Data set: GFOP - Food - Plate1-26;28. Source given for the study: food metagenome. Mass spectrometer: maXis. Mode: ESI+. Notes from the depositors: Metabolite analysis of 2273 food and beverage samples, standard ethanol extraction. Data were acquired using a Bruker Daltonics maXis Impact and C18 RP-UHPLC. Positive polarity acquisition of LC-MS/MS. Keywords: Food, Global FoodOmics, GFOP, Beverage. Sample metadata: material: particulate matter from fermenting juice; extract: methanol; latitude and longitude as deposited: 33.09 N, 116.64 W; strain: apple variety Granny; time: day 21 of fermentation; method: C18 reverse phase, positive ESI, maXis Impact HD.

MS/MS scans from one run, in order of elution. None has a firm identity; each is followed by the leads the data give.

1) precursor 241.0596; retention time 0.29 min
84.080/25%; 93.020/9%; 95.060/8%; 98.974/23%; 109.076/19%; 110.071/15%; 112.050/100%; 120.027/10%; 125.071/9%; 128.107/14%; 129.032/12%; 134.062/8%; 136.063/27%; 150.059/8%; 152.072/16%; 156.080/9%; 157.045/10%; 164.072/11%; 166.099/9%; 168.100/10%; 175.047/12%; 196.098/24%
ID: Ion formula C8H14KN2O4+; adduct and structure open. Another ion of the same compound would help confirm this.

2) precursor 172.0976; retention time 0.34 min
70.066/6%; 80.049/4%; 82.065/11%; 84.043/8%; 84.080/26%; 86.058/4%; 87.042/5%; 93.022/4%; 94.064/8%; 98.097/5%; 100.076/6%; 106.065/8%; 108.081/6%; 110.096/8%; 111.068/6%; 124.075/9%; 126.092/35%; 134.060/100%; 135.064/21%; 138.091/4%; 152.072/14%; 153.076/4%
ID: Likely formula C8H13NO3 ([M+H]+, ion C8H14NO3+).

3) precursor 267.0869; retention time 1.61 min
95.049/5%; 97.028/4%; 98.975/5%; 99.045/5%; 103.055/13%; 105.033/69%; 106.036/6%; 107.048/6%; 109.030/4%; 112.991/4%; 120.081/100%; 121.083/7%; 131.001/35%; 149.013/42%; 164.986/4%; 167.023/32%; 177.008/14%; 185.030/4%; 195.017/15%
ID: Precursor loses C6H10O5 to 105.033. By mass alone: 120.081 C8H10N+, 103.055 C8H7+.

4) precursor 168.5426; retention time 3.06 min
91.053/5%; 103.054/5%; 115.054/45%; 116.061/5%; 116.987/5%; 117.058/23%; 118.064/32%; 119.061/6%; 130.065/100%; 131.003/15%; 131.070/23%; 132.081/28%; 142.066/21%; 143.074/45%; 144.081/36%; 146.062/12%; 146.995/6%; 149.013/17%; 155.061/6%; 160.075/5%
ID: Unknown.

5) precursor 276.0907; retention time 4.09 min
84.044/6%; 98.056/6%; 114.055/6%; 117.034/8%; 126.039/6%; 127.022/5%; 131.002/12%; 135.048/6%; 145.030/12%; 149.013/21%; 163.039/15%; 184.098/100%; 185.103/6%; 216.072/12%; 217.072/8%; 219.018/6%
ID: By mass alone: 114.055 C5H8NO2+, 84.044 C4H6NO+.

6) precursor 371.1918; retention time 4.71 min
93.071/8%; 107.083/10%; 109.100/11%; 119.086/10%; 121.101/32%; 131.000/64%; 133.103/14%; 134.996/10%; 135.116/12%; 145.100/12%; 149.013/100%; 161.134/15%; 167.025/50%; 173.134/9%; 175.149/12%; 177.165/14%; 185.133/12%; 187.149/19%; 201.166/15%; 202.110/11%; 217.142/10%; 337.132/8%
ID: By mass alone: 121.101 C9H13+, 119.086 C9H11+.
